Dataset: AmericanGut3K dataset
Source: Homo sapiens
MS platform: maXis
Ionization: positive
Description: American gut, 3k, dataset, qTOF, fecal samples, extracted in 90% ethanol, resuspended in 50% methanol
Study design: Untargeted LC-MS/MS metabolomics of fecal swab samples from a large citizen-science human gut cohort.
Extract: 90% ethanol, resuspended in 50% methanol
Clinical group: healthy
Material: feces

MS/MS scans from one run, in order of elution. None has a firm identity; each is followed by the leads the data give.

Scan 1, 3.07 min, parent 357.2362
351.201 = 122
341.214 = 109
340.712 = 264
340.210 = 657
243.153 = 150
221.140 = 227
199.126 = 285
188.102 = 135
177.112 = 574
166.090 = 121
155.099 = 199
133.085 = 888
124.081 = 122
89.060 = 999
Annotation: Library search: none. Tentative formulas, best first: C18H33N2O5+, score 0.61. If right, neutral C18H32N2O5, [M+H]+. Losses from the precursor: NH3 to 340.210. Low-mass fragments fit 89.060 C4H9O2+. Often a marker: 89.060 (polyethylene glycol unit); isomers are possible.

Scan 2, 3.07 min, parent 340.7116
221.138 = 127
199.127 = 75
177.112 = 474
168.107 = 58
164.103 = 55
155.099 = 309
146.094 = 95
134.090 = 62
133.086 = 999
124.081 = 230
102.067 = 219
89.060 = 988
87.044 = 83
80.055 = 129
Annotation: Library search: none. Formula: undetermined. Low-mass fragments fit 89.060 C4H9O2+, 87.044 C4H7O2+. Often a marker: 89.060 (polyethylene glycol unit); isomers are possible.

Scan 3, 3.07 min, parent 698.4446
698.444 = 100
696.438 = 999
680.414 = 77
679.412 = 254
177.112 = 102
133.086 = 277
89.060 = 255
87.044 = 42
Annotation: [M+NH4]+ of C30H62O16; best candidate, uncertain: HO-PEG15-OH, OCCOCCOCCOCCOCCOCCOCCOCCOCCOCCOCCOCCOCCOCCOCCO. The selected precursor is its M+2 isotope peak. Confidence 0.67.

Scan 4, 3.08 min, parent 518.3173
518.317 = 999 "C22H48NO12+ (precursor)"
515.774 = 50
504.306 = 50
503.301 = 132
502.290 = 161
501.290 = 658 "C22H45O12+ (NH3 lost)"
501.227 = 54
263.140 = 54
219.123 = 114 "C10H19O5+"
177.114 = 145 "C11H15NO+•"
133.084 = 137
131.071 = 50 "C6H11O3+"
89.060 = 228 "C4H9O2+"
87.043 = 626 "C4H7O2+"
Annotation: Best ion formula, uncertain: C22H48NO12+. A better scan would help confirm this. Confidence 0.80.
Candidates, with the chance of each: NOCCOCCOCCOCCOCCOCCOCCOCCOCCOCCOCCO as [M+H]+: 9%; CC(=O)OCCOCCOCCOCCOCCOCCOCCOCCOCCOCCO as [M+NH4]+ (in silico): 3%; none of these: 88%

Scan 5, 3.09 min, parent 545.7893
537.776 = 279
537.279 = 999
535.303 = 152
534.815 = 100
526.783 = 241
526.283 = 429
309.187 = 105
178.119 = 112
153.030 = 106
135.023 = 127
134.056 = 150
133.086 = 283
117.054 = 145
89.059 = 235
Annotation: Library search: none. Formula: undetermined. Low-mass fragments fit 117.054 C5H9O3+, 89.059 C4H9O2+. Often a marker: 89.059 (polyethylene glycol unit); isomers are possible.

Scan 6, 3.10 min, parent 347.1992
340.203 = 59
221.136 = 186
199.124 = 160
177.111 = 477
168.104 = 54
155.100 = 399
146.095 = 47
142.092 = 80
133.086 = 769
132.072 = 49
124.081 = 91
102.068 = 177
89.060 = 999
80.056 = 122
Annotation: Likely magnesium adduct ion: MgC18H31N2OS+. Confidence 0.64.

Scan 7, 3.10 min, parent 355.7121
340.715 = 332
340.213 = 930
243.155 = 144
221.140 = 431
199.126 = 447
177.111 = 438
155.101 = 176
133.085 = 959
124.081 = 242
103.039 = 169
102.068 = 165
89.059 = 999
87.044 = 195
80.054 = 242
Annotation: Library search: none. Formula: undetermined. Low-mass fragments fit 103.039 C4H7O3+, 89.059 C4H9O2+, 87.044 C4H7O2+. Often a marker: 89.059 (polyethylene glycol unit); isomers are possible.

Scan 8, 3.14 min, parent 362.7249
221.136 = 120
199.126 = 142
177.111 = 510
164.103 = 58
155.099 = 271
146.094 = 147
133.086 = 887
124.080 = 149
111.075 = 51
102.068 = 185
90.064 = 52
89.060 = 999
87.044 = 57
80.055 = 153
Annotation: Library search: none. Formula: undetermined. Low-mass fragments fit 89.060 C4H9O2+, 87.044 C4H7O2+. Often a marker: 89.060 (polyethylene glycol unit); isomers are possible.

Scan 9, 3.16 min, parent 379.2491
371.231 = 108
370.734 = 124
362.729 = 146
362.224 = 742
243.153 = 218
221.139 = 410
199.127 = 170
188.104 = 130
177.113 = 467
166.089 = 153
155.100 = 149
133.085 = 986
89.059 = 999
87.044 = 100 "C4H7O2+"
Annotation: Best ion formula, uncertain: C22H35O5+. A better scan would help confirm this. Confidence 0.73.

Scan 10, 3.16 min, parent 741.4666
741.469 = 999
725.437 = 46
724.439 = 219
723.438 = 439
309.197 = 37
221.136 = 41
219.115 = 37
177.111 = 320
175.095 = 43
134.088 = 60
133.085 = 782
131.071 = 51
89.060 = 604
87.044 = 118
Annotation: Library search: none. Formula: undetermined. Low-mass fragments fit 131.071 C6H11O3+, 89.060 C4H9O2+, 87.044 C4H7O2+. Often a marker: 89.060 (polyethylene glycol unit); isomers are possible.

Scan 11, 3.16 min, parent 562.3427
562.345 = 999 "C24H52NO13+ (precursor)"
548.292 = 80
547.325 = 58
546.316 = 71
545.319 = 362
545.196 = 48
263.150 = 58 "C12H23O6+"
221.144 = 72
219.125 = 84 "C13H17NO2+•"
177.110 = 91
133.085 = 139 "C6H13O3+"
89.060 = 216 "C4H9O2+"
88.048 = 70
87.044 = 641 "C4H7O2+"
Annotation: Ion C24H52NO13+, likely [M+NH4]+ of C24H48O13; structure open. A better scan would help confirm this. Confidence 0.90.
Candidates for C24H48O13 [M+NH4]+, with the chance of each: CC(=O)OCCOCCOCCOCCOCCOCCOCCOCCOCCOCCOCCO (in silico): 10%; O=CCOCCOCCOCCOCCOCCOCCOCCOCCOCCOCCOCCO: 7%; COC(=O)CCOCCOCCOCCOCCOCCOCCOCCOCCOCCOCCO: 4%; none of these: 79%

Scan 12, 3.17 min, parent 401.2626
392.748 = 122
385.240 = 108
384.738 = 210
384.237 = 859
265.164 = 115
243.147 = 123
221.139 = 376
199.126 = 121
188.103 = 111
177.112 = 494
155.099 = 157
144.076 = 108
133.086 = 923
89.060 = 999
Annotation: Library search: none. Tentative formulas, best first: C20H37N2O6+, score 0.56. Assuming C20H37N2O6+: assigned ions: 384.237 C20H34NO6+, 265.164 C12H25O6+, 221.139 C10H21O5+, 177.112 C8H17O4+, 133.086 C6H13O3+, 89.060 C4H9O2+.

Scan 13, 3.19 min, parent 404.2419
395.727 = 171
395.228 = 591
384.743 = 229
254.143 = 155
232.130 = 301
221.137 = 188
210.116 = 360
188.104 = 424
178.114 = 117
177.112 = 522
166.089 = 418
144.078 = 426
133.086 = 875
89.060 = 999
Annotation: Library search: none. Formula: undetermined. Low-mass fragments fit 133.086 C6H13O3+, 89.060 C4H9O2+. Often a marker: 133.086 (polyethylene glycol unit), 89.060 (polyethylene glycol unit); isomers are possible.

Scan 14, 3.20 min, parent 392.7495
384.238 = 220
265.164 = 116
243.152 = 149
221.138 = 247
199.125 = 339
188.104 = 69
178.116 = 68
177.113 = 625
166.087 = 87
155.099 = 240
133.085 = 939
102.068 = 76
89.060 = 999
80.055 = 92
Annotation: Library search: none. Formula: undetermined. Low-mass fragments fit 166.087 C9H12NO2+, 89.060 C4H9O2+. Often a marker: 89.060 (polyethylene glycol unit); isomers are possible.

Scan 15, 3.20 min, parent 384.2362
222.138 = 59
221.140 = 235 "C13H19NO2+•"
199.126 = 179
177.112 = 532 "C8H17O4+"
164.104 = 53
155.099 = 447
146.093 = 126
133.085 = 990 "C6H13O3+"
124.081 = 213
102.068 = 209
90.062 = 130
89.060 = 999 "C4H9O2+"
87.044 = 154 "C4H7O2+"
80.054 = 85
Annotation: Best ion formula, uncertain: C20H34NO6+. A better scan would help confirm this. Confidence 0.78.

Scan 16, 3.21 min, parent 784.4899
784.491 = 999 "C34H74NO18+ (precursor)"
769.469 = 25
768.474 = 44
767.464 = 167 "C34H71O18+ (NH3 lost)"
221.131 = 13 "C17H17+"
177.110 = 69
175.099 = 12
134.089 = 20
133.085 = 228 "C6H13O3+ (piece *CCOCCOCCO)"
131.070 = 25 "C6H11O3+"
117.093 = 14
90.068 = 16
89.060 = 180 "C4H9O2+ (piece *CCOCCO)"
87.042 = 37
Annotation: Likely HO-PEG17-OH, OCCOCCOCCOCCOCCOCCOCCOCCOCCOCCOCCOCCOCCOCCOCCOCCOCCO (C34H70O18, [M+NH4]+). Likely class: Organooxygen compounds. Confidence 0.79.
Candidates for C34H70O18 [M+NH4]+, with the chance of each: HO-PEG17-OH, OCCOCCOCCOCCOCCOCCOCCOCCOCCOCCOCCOCCOCCOCCOCCOCCOCCO: 79%; none of these: 21%

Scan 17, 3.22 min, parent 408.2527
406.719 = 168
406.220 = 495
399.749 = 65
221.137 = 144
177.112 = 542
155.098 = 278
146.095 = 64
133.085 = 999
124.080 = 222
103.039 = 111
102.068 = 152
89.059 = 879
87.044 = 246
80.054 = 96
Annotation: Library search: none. Formula: undetermined. Low-mass fragments fit 103.039 C4H7O3+, 89.059 C4H9O2+, 87.044 C4H7O2+. Often a marker: 89.059 (polyethylene glycol unit); isomers are possible.

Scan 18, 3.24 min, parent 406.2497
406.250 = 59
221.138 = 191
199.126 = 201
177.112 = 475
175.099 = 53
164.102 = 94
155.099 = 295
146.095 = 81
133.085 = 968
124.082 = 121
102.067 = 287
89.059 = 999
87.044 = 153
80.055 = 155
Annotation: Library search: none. Formula: undetermined. Low-mass fragments fit 89.059 C4H9O2+, 87.044 C4H7O2+. Often a marker: 89.059 (polyethylene glycol unit); isomers are possible.

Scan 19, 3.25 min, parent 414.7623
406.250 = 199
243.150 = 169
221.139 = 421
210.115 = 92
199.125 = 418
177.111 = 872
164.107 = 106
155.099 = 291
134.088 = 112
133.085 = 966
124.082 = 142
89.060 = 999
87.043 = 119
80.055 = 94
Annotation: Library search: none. Formula: undetermined. Low-mass fragments fit 89.060 C4H9O2+, 87.043 C4H7O2+. Often a marker: 89.060 (polyethylene glycol unit); isomers are possible.

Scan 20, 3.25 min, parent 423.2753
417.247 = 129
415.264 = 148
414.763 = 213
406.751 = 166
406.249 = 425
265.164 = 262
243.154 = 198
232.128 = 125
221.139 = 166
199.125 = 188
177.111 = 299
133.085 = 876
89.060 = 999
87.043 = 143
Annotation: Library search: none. Formula: undetermined. Losses from the precursor: NH3 to 406.249. Low-mass fragments fit 89.060 C4H9O2+, 87.043 C4H7O2+. Often a marker: 89.060 (polyethylene glycol unit); isomers are possible.

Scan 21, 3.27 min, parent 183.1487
183.150 = 999 "C10H19N2O+ (precursor)"
165.125 = 39
162.002 = 43
160.073 = 52
159.966 = 116
157.144 = 109
156.137 = 871 "C9H18NO+ (HCN lost)"
156.108 = 61
155.105 = 56
151.029 = 32
113.962 = 52
109.100 = 41
90.950 = 45
85.064 = 69 "C5H9O+ (C5H10N2 lost)"
Annotation: Ion C10H19N2O+, likely [M+H]+ of C10H18N2O; structure open. A better scan would help confirm this. Confidence 0.89.

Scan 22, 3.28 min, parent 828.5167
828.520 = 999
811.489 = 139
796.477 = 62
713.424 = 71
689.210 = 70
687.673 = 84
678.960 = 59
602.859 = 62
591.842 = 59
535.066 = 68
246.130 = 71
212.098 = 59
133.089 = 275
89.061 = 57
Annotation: Best ion formula, uncertain: C36H78NO19+. A better scan would help confirm this.

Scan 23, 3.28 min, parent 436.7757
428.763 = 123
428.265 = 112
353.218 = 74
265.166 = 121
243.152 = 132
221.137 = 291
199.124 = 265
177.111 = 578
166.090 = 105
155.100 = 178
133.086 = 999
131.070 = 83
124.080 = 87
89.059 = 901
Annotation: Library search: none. Formula: undetermined. Low-mass fragments fit 133.086 C6H13O3+, 89.059 C4H9O2+. Often a marker: 133.086 (polyethylene glycol unit), 89.059 (polyethylene glycol unit); isomers are possible.

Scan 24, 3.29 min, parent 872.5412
872.541 = 999 "C38H82NO20+ (precursor)"
856.514 = 45 "C37H78NO20+ (CH4 lost)"
855.520 = 135
680.432 = 25
559.027 = 21
557.258 = 20
265.163 = 37 "C12H25O6+"
245.113 = 23
177.110 = 171
175.096 = 106 "C8H15O4+"
151.073 = 22
133.085 = 414 "C6H13O3+"
89.060 = 411 "C4H9O2+"
87.044 = 30 "C4H7O2+"
Annotation: [M+NH4]+ of C38H78O20; best candidate, uncertain: OCCOCCOCCOCCOCCOCCOCCOCCOCCOCCOCCOCCOCCOCCOCCOCCOCCOCCOCCO. A better scan would help confirm this. Confidence 0.66.
Candidates for C38H78O20 [M+NH4]+, with the chance of each: OCCOCCOCCOCCOCCOCCOCCOCCOCCOCCOCCOCCOCCOCCOCCOCCOCCOCCOCCO: 66%; none of these: 34%

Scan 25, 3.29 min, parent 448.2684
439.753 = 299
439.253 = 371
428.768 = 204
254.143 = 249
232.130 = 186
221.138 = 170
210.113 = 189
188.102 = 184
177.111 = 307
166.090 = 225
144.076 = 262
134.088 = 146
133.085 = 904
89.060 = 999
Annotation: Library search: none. Formula: undetermined. Low-mass fragments fit 89.060 C4H9O2+. Often a marker: 89.060 (polyethylene glycol unit); isomers are possible.

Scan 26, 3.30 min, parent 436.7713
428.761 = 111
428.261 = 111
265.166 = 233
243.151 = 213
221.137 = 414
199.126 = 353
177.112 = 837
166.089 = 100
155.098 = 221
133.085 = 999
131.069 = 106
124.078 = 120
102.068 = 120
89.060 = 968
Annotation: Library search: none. Formula: undetermined. Low-mass fragments fit 89.060 C4H9O2+. Often a marker: 89.060 (polyethylene glycol unit); isomers are possible.

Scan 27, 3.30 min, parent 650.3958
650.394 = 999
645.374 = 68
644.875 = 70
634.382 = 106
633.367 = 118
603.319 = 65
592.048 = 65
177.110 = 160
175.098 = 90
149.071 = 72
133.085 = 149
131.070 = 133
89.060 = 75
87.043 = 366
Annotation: Ion C28H60NO15+, likely [M+NH4]+ of C28H56O15; structure open.

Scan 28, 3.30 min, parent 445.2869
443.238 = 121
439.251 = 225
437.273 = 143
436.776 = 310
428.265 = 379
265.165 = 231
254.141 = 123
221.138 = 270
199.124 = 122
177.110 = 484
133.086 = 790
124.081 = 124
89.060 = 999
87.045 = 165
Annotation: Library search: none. Formula: undetermined. Low-mass fragments fit 89.060 C4H9O2+, 87.045 C4H7O2+. Often a marker: 89.060 (polyethylene glycol unit); isomers are possible.

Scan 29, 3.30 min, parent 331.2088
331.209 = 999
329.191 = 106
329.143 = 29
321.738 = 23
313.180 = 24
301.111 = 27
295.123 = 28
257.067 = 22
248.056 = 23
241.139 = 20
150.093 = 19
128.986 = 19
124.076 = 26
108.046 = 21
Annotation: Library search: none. Formula: undetermined. Low-mass fragments fit 124.076 C7H10NO+.
